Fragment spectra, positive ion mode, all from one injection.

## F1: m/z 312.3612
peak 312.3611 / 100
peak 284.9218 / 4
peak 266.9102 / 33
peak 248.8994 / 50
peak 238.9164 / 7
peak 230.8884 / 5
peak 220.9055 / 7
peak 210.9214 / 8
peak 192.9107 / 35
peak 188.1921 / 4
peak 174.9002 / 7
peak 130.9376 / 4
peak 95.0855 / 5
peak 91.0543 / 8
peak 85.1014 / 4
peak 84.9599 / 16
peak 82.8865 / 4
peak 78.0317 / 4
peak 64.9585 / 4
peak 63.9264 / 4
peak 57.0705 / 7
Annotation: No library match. No formula scored well. Small ions: 95.0855 C7H11+, 91.0543 C7H7+, 85.1014 C6H13+, 57.0705 C4H9+. Commonly read as 91.0543 (benzyl or tropylium), though other structures fit. Observed at 6.9 min.

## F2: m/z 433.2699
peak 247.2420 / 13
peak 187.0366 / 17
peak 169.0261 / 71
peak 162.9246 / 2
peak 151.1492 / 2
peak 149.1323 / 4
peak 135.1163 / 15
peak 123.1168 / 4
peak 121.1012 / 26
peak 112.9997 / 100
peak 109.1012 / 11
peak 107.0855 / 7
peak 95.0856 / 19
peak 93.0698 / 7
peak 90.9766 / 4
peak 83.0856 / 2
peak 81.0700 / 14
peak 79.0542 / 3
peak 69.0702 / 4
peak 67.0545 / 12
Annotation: Likely formula C22H41O6P ([M+H]+, ion C22H42O6P+). Observed at 7.0 min.
Possible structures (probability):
- 26% CCCCCCCCC=CCCCCCCCC(=O)OCC1COP(=O)(OC)O1 as [M+H]+
- 9% CCCCCC=CCC=CCCCCCCC=COCC(O)COP(=O)(O)OC as [M+H]+ (in silico)
- 3% CCCCCCCCC=CCCCCCCCC(=O)OCC(O)COP(=O)(O)OC as [M+H-H2O]+
- 62% something else
Peaks:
- 67.0545 C5H7+
- 81.0700 C6H9+
- 93.0698 C7H9+
- 95.0856 C7H11+
- 107.0855 C8H11+
- 109.1012 C8H13+
- 112.9997 CH6O4P+
- 121.1012 C9H13+
- 135.1163 C10H15+
- 169.0261 C4H10O5P+
- 187.0366 C4H12O6P+
- 247.2420 C18H31+

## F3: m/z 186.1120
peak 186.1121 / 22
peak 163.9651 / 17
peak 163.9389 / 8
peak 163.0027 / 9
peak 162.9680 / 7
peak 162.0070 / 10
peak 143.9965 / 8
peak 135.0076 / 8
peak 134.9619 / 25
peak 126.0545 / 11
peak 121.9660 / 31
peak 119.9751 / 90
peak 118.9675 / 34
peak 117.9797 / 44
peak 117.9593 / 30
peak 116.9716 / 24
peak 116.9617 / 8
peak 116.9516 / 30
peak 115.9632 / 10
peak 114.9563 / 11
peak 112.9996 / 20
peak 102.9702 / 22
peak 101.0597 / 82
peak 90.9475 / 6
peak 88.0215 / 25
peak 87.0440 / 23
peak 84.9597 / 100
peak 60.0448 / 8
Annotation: Likely inorganic or metal-containing ion. A better scan would help confirm this. Observed at 7.1 min.

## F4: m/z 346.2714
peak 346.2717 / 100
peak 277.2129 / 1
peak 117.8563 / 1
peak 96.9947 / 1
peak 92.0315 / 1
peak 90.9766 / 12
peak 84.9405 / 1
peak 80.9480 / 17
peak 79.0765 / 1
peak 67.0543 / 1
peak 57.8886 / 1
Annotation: Ion formula C20H37NNaO2+; adduct and structure open. Another ion of the same compound would help confirm this. Observed at 6.9 min.

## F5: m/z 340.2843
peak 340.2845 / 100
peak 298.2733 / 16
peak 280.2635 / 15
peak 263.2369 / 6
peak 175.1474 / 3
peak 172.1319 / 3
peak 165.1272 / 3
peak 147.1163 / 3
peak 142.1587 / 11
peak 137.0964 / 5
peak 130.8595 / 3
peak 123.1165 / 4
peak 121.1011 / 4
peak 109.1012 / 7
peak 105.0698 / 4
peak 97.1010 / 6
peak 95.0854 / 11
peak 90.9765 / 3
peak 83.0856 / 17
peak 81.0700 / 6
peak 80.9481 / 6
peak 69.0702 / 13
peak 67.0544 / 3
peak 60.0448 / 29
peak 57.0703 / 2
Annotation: Likely formula C20H37NO3 ([M+H]+, ion C20H38NO3+). Likely class: Fatty Acyls. Observed at 7.1 min.
Peaks:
- 57.0703 C4H9+
- 60.0448 C2H6NO+
- 67.0544 C5H7+
- 69.0702 C5H9+
- 81.0700 C6H9+
- 83.0856 C6H11+
- 95.0854 C7H11+
- 97.1010 C7H13+
- 105.0698 C8H9+
- 109.1012 C8H13+
- 121.1011 C9H13+
- 123.1165 C9H15+
- 137.0964 C9H13O+
- 142.1587 C9H20N+
- 147.1163 C11H15+
- 165.1272 C11H17O+
- 175.1474 C13H19+
- 263.2369 C18H31O+ loss of C2H7NO2
- 280.2635 C18H34NO+ loss of C2H4O2
- 298.2733 C18H36NO2+ loss of C2H2O
- 340.2845 C20H38NO3+ (precursor)

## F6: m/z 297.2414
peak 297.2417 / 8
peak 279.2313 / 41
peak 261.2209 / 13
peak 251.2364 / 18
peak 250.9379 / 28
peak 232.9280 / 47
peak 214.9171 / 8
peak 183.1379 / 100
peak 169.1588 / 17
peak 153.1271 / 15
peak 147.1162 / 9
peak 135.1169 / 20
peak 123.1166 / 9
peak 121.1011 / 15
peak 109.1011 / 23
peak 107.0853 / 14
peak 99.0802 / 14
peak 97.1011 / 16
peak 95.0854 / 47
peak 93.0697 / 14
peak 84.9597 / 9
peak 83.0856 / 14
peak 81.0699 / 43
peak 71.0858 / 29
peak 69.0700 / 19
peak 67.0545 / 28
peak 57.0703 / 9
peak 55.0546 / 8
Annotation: Best ion formula, uncertain: C18H33O3+. Observed at 6.8 min.
Peaks:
- 55.0546 C4H7+
- 57.0703 C4H9+
- 67.0545 C5H7+
- 69.0700 C5H9+
- 71.0858 C5H11+
- 81.0699 C6H9+
- 83.0856 C6H11+
- 93.0697 C7H9+
- 95.0854 C7H11+
- 97.1011 C7H13+
- 99.0802 C6H11O+
- 107.0853 C8H11+
- 109.1011 C8H13+
- 121.1011 C9H13+
- 123.1166 C9H15+
- 135.1169 C10H15+
- 147.1162 C11H15+
- 153.1271 C10H17O+
- 169.1588 C11H21O+
- 183.1379 C11H19O2+
- 251.2364 C17H31O+ loss of CH2O2
- 261.2209 C18H29O+ loss of 2 H2O
- 279.2313 C18H31O2+ loss of H2O
- 297.2417 C18H33O3+ (precursor)

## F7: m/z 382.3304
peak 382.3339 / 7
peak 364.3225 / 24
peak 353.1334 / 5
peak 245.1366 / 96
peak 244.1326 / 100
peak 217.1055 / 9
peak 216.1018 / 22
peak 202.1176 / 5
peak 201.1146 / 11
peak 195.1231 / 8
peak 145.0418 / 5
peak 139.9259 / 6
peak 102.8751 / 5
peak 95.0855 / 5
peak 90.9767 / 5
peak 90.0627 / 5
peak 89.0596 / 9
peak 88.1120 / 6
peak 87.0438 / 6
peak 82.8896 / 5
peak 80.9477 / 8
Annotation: Best ion formula, uncertain: C23H44NO3+. A better scan would help confirm this. Some main peaks are unassigned, so the spectrum may be mixed. Observed at 6.9 min.

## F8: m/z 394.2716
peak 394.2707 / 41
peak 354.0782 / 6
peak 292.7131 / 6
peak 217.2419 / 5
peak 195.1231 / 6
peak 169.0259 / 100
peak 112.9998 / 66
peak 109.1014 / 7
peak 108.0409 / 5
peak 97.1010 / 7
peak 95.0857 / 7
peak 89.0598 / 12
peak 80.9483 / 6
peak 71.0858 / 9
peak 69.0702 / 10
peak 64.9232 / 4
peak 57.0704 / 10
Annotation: Probably NAE 22:6, C24H37NO2, as [M+Na]+. Another ion of the same compound would help confirm this. Observed at 6.9 min.
Peaks:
- 57.0704 C4H9+
- 69.0702 C5H9+
- 71.0858 C5H11+
- 95.0857 C7H11+
- 97.1010 C7H13+
- 109.1014 C8H13+
- 169.0259 C9H6NaO2+
- 394.2707 C24H37NNaO2+ (precursor)

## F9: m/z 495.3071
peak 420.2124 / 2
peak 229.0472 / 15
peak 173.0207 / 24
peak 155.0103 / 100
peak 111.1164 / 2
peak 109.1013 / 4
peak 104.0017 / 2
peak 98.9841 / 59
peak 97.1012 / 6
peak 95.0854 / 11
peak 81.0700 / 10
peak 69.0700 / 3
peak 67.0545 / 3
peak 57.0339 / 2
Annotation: Likely formula C24H47O8P ([M+H]+, ion C24H48O8P+). Likely class: Glycerophospholipids. Observed at 6.8 min.
Peaks:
- 81.0700 C6H9+
- 95.0854 C7H11+
- 97.1012 C7H13+
- 98.9841 H4O4P+
- 109.1013 C8H13+
- 155.0103 C3H8O5P+
- 173.0207 C3H10O6P+
- 229.0472 C6H14O7P+

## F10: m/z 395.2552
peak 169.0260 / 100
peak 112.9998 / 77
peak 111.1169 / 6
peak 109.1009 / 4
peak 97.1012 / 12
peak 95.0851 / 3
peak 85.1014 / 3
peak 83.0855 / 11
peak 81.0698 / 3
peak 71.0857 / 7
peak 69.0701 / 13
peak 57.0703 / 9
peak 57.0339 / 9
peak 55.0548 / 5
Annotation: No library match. Candidate ion formulas, none certain: C19H40O6P+, score 0.52; C24H36NaO3+, score 0.11. If right, neutral C19H39O6P, [M+H]+. If C19H40O6P+: main product ions: 169.0260 C4H10O5P+, 112.9998 CH6O4P+, 111.1169 C8H15+, 97.1012 C7H13+, 83.0855 C6H11+, 71.0857 C5H11+, 69.0701 C5H9+, 57.0703 C4H9+, 57.0339 C3H5O+, 55.0548 C4H7+. Observed at 6.9 min.

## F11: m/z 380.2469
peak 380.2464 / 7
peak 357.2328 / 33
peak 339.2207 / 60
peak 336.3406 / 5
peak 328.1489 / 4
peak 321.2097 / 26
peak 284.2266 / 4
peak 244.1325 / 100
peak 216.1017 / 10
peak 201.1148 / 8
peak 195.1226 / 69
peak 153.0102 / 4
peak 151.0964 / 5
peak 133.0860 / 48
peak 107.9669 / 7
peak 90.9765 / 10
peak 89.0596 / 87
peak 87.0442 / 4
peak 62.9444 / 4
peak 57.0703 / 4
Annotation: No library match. No formula scored well. Small ions: 133.0860 C6H13O3+, 89.0596 C4H9O2+. Commonly read as 133.0860 (polyethylene glycol unit), 89.0596 (polyethylene glycol unit), though other structures fit. Observed at 6.9 min.

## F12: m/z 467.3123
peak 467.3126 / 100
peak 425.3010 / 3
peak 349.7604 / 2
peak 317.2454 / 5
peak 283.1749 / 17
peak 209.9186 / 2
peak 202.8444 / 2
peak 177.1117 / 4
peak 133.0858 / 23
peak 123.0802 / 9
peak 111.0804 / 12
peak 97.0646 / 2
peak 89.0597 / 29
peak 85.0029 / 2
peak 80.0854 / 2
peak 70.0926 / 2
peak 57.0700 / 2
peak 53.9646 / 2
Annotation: Likely formula C28H44O4 ([M+Na]+, ion C28H44NaO4+). Likely class: Prenol lipids. Another ion of the same compound would help confirm this. Observed at 6.9 min.
Peaks:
- 57.0700 C4H9+
- 97.0646 C6H9O+
- 111.0804 C7H11O+
- 123.0802 C8H11O+
- 317.2454 C19H34NaO2+
- 425.3010 C26H42NaO3+ loss of C2H2O
- 467.3126 C28H44NaO4+ (precursor)

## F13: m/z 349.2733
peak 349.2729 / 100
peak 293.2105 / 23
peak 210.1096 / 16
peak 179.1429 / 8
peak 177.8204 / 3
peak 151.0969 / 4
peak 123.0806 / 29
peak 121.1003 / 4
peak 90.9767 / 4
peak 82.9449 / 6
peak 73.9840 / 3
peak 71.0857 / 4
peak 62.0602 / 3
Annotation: Ion formula C22H37O3+; adduct and structure open. A better scan would help confirm this. Observed at 7.0 min.
Possible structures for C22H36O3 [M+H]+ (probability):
- 37% 12,15-Epoxy-13,14-dimethyleicosa-10,12,14-trienoic acid, CCCCCc1oc(C=CCCCCCCCCC(=O)O)c(C)c1C
- 63% something else
Peaks:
- 71.0857 C5H11+
- 121.1003 C9H13+
- 123.0806 C8H11O+
- 179.1429 C12H19O+
- 293.2105 C18H29O3+ loss of C4H8
- 349.2729 C22H37O3+ (precursor)

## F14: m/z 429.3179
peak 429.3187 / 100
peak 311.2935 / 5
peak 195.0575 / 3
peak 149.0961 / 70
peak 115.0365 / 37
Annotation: Best ion formula, uncertain: C22H46NaO6+. A better scan would help confirm this. Observed at 6.8 min.
Peaks:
- 115.0365 C3H8NaO3+
- 149.0961 C10H13O+
- 311.2935 C20H39O2+
- 429.3187 C22H46NaO6+ (precursor)

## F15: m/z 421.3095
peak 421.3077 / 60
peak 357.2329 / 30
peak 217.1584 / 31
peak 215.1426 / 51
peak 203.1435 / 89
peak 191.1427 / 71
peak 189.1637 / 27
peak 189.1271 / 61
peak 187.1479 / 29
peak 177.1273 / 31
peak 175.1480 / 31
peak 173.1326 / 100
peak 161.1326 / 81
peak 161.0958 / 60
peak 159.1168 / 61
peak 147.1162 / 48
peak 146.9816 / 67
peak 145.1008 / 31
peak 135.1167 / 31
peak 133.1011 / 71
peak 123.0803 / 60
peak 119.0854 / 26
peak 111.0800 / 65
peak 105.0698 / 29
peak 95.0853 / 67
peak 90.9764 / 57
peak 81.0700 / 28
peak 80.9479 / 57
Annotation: Best ion formula, uncertain: C29H41O2+. Observed at 6.9 min.
Peaks:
- 81.0700 C6H9+
- 95.0853 C7H11+
- 105.0698 C8H9+
- 111.0800 C7H11O+
- 119.0854 C9H11+
- 123.0803 C8H11O+
- 133.1011 C10H13+
- 135.1167 C10H15+
- 145.1008 C11H13+
- 147.1162 C11H15+
- 159.1168 C12H15+
- 161.0958 C11H13O+
- 161.1326 C12H17+
- 173.1326 C13H17+
- 175.1480 C13H19+
- 177.1273 C12H17O+
- 187.1479 C14H19+
- 189.1271 C13H17O+
- 189.1637 C14H21+
- 191.1427 C13H19O+
- 203.1435 C14H19O+
- 215.1426 C15H19O+
- 217.1584 C15H21O+
- 421.3077 C29H41O2+ (precursor)

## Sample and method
Organism: Mus musculus
Mass spectrometer: Q Exactive
Preparation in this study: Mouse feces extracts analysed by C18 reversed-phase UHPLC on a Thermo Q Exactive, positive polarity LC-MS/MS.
Run details: genotype: wild type; material: feces; medium: normal chow diet
Data set: SEED - Fpr1
Keywords: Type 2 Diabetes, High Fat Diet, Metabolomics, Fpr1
